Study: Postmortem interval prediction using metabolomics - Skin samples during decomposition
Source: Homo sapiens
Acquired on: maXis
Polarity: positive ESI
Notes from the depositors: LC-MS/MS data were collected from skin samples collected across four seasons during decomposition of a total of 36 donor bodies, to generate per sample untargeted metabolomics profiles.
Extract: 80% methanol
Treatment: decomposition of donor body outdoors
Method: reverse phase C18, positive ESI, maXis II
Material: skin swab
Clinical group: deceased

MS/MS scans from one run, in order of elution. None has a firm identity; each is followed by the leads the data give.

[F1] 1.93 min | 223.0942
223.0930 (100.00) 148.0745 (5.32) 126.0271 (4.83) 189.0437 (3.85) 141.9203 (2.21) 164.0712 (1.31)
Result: Best ion formula, uncertain: C10H16NaO4+. This scan alone may not settle the call. (p = 0.73).
Possible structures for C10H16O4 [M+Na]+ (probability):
dipropyl (Z)-but-2-enedioate, CCCOC(=O)C=CC(=O)OCCC 0.11
none of these 0.89

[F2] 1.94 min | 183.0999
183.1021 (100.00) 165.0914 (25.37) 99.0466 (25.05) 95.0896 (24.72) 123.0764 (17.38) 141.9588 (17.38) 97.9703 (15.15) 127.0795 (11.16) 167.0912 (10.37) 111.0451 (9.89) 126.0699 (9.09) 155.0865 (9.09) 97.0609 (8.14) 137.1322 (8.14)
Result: The ion is C10H15O3+. This scan alone may not settle the call.

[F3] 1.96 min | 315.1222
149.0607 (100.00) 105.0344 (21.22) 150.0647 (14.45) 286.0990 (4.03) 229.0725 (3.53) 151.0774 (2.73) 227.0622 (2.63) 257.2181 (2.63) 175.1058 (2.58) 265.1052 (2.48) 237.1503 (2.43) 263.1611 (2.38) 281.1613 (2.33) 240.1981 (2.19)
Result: Likely Diethylene glycol dibenzoate, O=C(OCCOCCOC(=O)c1ccccc1)c1ccccc1 (C18H18O5, [M+H]+). This scan alone may not settle the call. (p = 0.86).
Annotated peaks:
149.0607 C9H9O2+ (piece *CCOC(=O)c1ccccc1)
105.0344 C7H5O+ benzoyl
Possible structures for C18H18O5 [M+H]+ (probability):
Diethylene glycol dibenzoate, O=C(OCCOCCOC(=O)c1ccccc1)c1ccccc1 0.86
none of these 0.14

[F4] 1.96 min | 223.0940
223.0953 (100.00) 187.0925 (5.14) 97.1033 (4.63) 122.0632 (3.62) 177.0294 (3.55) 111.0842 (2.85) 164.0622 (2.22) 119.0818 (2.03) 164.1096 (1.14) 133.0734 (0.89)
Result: Best ion formula, uncertain: C10H16NaO4+. This scan alone may not settle the call.

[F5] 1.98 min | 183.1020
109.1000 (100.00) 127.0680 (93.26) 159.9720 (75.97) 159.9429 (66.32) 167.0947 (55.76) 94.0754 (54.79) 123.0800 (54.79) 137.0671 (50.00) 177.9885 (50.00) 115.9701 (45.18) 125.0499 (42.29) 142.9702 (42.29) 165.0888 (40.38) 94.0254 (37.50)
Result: The ion is C10H15O3+. This scan alone may not settle the call.

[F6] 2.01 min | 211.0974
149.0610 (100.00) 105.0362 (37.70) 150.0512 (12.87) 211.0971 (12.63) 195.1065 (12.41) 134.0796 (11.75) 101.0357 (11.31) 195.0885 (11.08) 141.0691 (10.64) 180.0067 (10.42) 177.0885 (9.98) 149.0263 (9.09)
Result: The ion is C11H15O4+. This scan alone may not settle the call.

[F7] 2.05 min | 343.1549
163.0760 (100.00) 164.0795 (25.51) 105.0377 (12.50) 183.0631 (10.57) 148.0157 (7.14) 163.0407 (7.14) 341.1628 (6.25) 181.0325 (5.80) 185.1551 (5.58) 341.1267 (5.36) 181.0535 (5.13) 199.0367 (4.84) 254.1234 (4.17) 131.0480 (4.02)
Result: [M+H]+ of C20H22O5; best candidate, uncertain: Di(propylene glycol) dibenzoate, CC(COCC(C)OC(=O)c1ccccc1)OC(=O)c1ccccc1. This scan alone may not settle the call. (p = 0.64).
Annotated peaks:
163.0760 C10H11O2+
163.0407 C9H7O3+
131.0480 C9H7O+
Possible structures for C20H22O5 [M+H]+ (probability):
Di(propylene glycol) dibenzoate, CC(COCC(C)OC(=O)c1ccccc1)OC(=O)c1ccccc1 0.64
2-(2-benzoyloxypropoxy)propyl benzoate, CC(COC(=O)c1ccccc1)OCC(C)OC(=O)c1ccccc1 0.07
3-(3-benzoyloxypropoxy)propyl benzoate, O=C(OCCCOCCCOC(=O)c1ccccc1)c1ccccc1 0.04
none of these 0.25

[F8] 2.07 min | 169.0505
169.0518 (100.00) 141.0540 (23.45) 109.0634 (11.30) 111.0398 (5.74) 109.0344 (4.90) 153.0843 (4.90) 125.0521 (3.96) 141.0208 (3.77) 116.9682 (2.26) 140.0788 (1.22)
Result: Candidate ion formulas, none certain: C8H9O4+ (38% of fragment height). Losses from the precursor: C2H4 to 141.0208.

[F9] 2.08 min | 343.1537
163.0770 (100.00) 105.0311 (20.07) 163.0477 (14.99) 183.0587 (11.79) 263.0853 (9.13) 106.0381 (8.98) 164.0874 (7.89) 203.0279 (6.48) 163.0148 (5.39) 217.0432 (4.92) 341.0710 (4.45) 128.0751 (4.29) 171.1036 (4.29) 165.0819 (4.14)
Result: Tentatively Di(propylene glycol) dibenzoate, CC(COCC(C)OC(=O)c1ccccc1)OC(=O)c1ccccc1 or a related isomer (C20H22O5, [M+H]+). This scan alone may not settle the call. (p = 0.69).
Annotated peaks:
171.1036 C9H15O3+
163.0770 C10H11O2+
Possible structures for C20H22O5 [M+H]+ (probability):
Di(propylene glycol) dibenzoate, CC(COCC(C)OC(=O)c1ccccc1)OC(=O)c1ccccc1 0.35
2-(2-benzoyloxypropoxy)propyl benzoate, CC(COC(=O)c1ccccc1)OCC(C)OC(=O)c1ccccc1 0.07
3-(3-benzoyloxypropoxy)propyl benzoate, O=C(OCCCOCCCOC(=O)c1ccccc1)c1ccccc1 0.06
none of these 0.52

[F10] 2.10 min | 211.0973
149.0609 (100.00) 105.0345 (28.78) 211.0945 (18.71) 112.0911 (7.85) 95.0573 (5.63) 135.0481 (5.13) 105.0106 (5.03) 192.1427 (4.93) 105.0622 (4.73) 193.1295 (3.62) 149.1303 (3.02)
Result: Likely 2-(2-Hydroxyethoxy)ethyl benzoate, O=C(OCCOCCO)c1ccccc1 (C11H14O4, [M+H]+). Likely class: Benzene and substituted derivatives. This scan alone may not settle the call. (p = 0.76).
Annotated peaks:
211.0945 C11H15O4+ precursor
149.0609 C9H9O2+ (piece *CCOC(=O)c1ccccc1)
105.0345 C7H5O+ benzoyl
Possible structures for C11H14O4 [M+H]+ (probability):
2-(2-Hydroxyethoxy)ethyl benzoate, O=C(OCCOCCO)c1ccccc1 0.76
none of these 0.24

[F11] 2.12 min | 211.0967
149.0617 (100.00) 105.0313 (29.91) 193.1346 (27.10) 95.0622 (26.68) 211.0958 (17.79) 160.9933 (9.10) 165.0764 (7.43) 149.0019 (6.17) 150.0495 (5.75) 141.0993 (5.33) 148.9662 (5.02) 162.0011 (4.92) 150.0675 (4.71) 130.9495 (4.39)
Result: The ion is C11H15O4+. This scan alone may not settle the call. Much of the strong signal is not assigned to this ion.

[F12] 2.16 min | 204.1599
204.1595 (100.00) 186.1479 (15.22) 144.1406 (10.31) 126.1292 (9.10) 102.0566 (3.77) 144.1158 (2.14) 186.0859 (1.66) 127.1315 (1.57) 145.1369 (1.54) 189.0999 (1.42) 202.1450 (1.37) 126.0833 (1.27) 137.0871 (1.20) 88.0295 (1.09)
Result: Tentatively CCCCCCNC(C(=O)O)C(C)O or a related isomer (C10H21NO3, [M+H]+). Likely class: Carboxylic acids and derivatives. This scan alone may not settle the call. (p = 0.56).
Annotated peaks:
204.1595 C10H22NO3+ precursor
186.1479 C10H20NO2+
126.1292 C8H16N+
102.0566 C4H8NO2+
Possible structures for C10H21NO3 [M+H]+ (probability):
CCCCCCNC(C(=O)O)C(C)O 0.35
none of these 0.65

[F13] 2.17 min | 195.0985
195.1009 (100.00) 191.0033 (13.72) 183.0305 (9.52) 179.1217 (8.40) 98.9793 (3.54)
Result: Best ion formula, uncertain: C9H16NaO3+. Another ion of the same compound would help confirm this.

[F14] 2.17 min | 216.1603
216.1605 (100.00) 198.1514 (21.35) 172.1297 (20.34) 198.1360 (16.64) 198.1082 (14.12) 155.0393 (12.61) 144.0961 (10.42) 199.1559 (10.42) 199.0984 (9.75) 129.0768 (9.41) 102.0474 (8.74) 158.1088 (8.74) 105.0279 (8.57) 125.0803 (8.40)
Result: The ion is C11H22NO3+. This scan alone may not settle the call.

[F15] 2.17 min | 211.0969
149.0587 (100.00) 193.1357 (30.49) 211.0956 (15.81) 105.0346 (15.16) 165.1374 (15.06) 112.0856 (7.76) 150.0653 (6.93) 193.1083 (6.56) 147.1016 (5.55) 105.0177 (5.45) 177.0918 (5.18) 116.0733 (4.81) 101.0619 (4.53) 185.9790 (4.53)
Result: [M+H]+ of C11H14O4; best candidate, uncertain: 2-(2-Hydroxyethoxy)ethyl benzoate, O=C(OCCOCCO)c1ccccc1. This scan alone may not settle the call. (p = 0.53).
Annotated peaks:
211.0956 C11H15O4+ precursor
149.0587 C9H9O2+
105.0346 C7H5O+
105.0177 C3H5O4+
Possible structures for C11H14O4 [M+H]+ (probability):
2-(2-Hydroxyethoxy)ethyl benzoate, O=C(OCCOCCO)c1ccccc1 0.53
none of these 0.47

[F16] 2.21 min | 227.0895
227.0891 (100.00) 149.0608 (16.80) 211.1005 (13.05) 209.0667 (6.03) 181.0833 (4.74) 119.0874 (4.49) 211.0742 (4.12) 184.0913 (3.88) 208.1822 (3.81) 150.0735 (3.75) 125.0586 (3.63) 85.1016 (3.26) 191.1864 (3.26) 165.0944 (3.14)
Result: Best ion formula, uncertain: C11H15O5+. This scan alone may not settle the call.

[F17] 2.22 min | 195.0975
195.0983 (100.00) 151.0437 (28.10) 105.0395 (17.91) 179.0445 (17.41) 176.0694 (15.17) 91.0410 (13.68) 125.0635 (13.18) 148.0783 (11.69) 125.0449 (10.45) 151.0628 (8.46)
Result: Best ion formula, uncertain: C9H16NaO3+. This scan alone may not settle the call.

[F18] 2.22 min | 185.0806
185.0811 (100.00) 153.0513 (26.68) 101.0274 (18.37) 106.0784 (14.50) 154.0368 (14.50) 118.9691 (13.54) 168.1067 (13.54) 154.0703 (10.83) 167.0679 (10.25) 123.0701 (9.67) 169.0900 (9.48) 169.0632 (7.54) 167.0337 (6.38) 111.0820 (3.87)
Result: The ion is C9H13O4+. This scan alone may not settle the call.

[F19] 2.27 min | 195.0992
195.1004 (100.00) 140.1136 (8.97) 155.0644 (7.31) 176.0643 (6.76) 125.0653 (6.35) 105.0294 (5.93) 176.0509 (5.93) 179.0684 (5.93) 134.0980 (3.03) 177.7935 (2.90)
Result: Best ion formula, uncertain: C11H15O3+. This scan alone may not settle the call.

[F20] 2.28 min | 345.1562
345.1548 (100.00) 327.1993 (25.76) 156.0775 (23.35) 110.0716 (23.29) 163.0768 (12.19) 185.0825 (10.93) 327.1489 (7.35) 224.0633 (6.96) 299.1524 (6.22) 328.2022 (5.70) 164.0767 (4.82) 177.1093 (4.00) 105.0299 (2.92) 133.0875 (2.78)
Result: Losses from the precursor: H2O to 327.1489, CH2O2 to 299.1524.

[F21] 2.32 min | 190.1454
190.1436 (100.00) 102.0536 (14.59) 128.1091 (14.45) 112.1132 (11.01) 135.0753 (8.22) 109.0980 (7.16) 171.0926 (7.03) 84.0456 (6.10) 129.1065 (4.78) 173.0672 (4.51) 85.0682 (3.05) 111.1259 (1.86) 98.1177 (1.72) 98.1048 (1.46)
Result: Best ion formula, uncertain: C9H20NO3+. This scan alone may not settle the call.

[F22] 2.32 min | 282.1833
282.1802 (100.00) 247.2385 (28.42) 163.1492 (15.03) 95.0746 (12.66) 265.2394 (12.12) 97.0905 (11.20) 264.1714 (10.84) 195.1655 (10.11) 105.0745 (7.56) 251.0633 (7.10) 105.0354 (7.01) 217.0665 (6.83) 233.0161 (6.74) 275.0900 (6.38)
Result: Best ion formula, uncertain: C14H24N3O3+. This scan alone may not settle the call.

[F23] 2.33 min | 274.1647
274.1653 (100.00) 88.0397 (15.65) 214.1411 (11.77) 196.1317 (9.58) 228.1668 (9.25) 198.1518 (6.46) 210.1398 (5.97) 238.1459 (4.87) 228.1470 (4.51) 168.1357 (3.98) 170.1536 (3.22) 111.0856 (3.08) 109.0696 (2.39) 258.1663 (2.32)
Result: Best ion formula, uncertain: C13H24NO5+. This scan alone may not settle the call.

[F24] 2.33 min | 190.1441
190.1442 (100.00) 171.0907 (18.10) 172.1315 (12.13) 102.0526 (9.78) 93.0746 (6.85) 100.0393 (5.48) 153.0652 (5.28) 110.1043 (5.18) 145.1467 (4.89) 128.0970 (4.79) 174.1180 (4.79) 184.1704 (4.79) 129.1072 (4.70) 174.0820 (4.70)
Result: Best ion formula, uncertain: C9H20NO3+. This scan alone may not settle the call.

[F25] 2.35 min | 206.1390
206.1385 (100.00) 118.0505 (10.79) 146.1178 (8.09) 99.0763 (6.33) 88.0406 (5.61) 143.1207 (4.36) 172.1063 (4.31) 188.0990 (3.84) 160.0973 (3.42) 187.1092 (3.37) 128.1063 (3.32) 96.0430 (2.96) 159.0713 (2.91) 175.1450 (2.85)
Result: The ion is C9H20NO4+. This scan alone may not settle the call.

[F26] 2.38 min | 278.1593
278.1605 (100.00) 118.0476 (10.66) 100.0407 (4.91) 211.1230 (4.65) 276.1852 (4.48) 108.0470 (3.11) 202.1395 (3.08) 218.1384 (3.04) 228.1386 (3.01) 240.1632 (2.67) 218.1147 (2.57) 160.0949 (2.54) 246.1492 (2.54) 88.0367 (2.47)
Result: Losses from the precursor: C2H4O2 to 218.1384. Fragments with one fitting formula: 100.0407 C4H6NO2+.

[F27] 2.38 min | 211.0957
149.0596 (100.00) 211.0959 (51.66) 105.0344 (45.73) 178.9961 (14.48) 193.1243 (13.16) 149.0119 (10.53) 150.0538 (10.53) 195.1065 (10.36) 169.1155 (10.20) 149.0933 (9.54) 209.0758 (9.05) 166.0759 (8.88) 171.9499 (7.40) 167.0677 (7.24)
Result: Likely 2-(2-Hydroxyethoxy)ethyl benzoate, O=C(OCCOCCO)c1ccccc1 (C11H14O4, [M+H]+). Likely class: Benzene and substituted derivatives. This scan alone may not settle the call. (p = 0.77).
Annotated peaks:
211.0959 C11H15O4+ precursor
149.0596 C9H9O2+ (piece *CCOC(=O)c1ccccc1)
105.0344 C7H5O+ benzoyl
Possible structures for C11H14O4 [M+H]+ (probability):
2-(2-Hydroxyethoxy)ethyl benzoate, O=C(OCCOCCO)c1ccccc1 0.77
none of these 0.23

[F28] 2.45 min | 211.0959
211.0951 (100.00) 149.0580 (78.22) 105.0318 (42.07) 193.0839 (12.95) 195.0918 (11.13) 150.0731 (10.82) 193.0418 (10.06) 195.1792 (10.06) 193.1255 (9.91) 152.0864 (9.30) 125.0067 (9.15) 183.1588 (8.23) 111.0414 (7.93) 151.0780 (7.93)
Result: Likely 2-(2-Hydroxyethoxy)ethyl benzoate, O=C(OCCOCCO)c1ccccc1 (C11H14O4, [M+H]+). Likely class: Benzene and substituted derivatives. This scan alone may not settle the call. (p = 0.77).
Annotated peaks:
211.0951 C11H15O4+ precursor
193.0839 C11H13O3+
149.0580 C9H9O2+ (piece *CCOC(=O)c1ccccc1)
105.0318 C7H5O+ benzoyl
Possible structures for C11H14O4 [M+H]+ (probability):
2-(2-Hydroxyethoxy)ethyl benzoate, O=C(OCCOCCO)c1ccccc1 0.77
none of these 0.23

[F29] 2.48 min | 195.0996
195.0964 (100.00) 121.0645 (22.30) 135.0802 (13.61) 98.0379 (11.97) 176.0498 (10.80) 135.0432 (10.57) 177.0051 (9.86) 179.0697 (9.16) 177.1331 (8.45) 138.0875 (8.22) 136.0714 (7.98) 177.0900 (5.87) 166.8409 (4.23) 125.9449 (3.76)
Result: Candidate ion formulas, none certain: C11H15O3+ (50% of fragment height). If C11H15O3+: peaks explained: 179.0697 C10H11O3+, 177.0900 C11H13O2+, 135.0802 C9H11O+, 135.0432 C8H7O2+, 121.0645 C8H9O+. Losses from the precursor: H2O to 177.0900, C2H4O2 to 135.0802.
